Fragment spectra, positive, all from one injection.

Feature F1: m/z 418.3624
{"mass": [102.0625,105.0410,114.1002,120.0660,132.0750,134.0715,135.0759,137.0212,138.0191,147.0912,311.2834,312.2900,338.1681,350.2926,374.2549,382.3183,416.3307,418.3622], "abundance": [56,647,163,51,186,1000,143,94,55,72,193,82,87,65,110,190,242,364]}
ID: By mass alone: 147.0912 C9H11N2+, 134.0715 C7H8N3+, 120.0660 C4H10NO3+. Retention 223 s.

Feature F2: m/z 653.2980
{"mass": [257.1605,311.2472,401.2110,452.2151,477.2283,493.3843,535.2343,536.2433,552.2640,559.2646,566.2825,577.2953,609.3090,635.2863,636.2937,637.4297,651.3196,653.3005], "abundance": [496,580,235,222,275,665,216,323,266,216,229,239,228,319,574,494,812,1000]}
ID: Losses from the precursor: H2O to 635.2863. Tentative composition C37H41N4O7+. Confidence 0.79. Retention 318 s.
Possible structures for C37H40N4O7 [M+H]+ (probability): Haplophytine, COc1c(C23CCN(C)C4(CCC(=O)N4c4c(O)cccc42)C3=O)cc2c(c1OC)N(C)C1C=CC34CCCN5CCC21C53OC(=O)C4: 19%; something else: 81%

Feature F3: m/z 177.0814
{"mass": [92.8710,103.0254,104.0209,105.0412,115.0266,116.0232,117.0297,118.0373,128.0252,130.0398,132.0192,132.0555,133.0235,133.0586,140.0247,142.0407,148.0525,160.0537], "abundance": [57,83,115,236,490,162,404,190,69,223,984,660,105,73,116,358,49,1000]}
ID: Losses from the precursor: NH3 to 160.0537. Retention 15 s.

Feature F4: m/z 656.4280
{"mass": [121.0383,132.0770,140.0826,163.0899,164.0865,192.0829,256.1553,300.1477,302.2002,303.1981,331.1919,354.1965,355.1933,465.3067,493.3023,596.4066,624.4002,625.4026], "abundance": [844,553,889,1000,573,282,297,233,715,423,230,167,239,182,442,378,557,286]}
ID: Losses from the precursor: CH4O to 624.4002, C2H4O2 to 596.4066. Retention 126 s.

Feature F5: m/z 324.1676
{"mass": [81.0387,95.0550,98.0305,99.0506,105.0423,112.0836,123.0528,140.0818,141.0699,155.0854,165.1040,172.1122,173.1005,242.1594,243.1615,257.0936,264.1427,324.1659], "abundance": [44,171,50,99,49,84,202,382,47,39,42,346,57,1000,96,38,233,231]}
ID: By mass alone: 172.1122 C12H14N+, 140.0818 C6H10N3O+. Retention 28 s.

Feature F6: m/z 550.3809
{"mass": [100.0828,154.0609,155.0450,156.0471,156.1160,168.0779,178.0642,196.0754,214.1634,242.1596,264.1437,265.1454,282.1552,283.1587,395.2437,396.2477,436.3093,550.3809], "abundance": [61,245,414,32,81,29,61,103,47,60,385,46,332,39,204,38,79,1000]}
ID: By mass alone: 155.0450 C6H7N2O3+, 154.0609 C6H8N3O2+. Retention 84 s.

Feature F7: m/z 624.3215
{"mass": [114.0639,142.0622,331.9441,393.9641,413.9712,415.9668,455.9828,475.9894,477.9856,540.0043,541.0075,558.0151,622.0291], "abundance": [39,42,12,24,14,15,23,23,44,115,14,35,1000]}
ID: Tentative composition C28H50NO14+. The call may need more than this one scan. Much of the strong signal is not assigned to this ion. Retention 89 s.

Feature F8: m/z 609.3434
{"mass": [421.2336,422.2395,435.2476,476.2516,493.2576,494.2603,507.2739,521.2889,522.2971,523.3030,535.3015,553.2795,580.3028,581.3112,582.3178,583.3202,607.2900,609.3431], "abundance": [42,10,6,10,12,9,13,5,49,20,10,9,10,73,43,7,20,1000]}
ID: Losses from the precursor: C2H4 to 581.3112, C4H8 to 553.2795. Retention 322 s.

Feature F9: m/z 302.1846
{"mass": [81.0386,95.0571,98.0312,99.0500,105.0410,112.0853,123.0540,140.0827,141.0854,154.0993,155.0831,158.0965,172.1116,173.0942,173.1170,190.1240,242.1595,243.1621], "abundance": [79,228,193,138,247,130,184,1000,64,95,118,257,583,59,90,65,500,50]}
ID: By mass alone: 172.1116 C12H14N+, 158.0965 C11H12N+. Retention 29 s.

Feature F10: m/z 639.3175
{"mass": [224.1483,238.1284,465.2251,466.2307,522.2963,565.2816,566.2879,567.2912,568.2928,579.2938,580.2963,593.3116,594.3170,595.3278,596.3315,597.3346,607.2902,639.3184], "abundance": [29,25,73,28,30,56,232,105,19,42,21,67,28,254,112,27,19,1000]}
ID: Losses from the precursor: CO2 to 595.3278, CH2O2 to 593.3116, C2H4O2 to 579.2938. Assigned ions: 595.3278 C36H43N4O4+, 593.3116 C36H41N4O4+, 565.2816 C34H37N4O4+, 238.1284 C9H20NO6+. Tentative composition C37H43N4O6+. Confidence 0.51. Retention 247 s.

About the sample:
Organism: Moorena bouillonii
MS platform: impact HD
Material: cyanobacterial biomass
Extract: dichloromethane-methanol (2:1)
Latitude and longitude as deposited: 10.57 N, 72.63 E
Shrimp association: shrimp
Setting: Lakshadweep Islands
Data set: Moorena bouillonii extracts
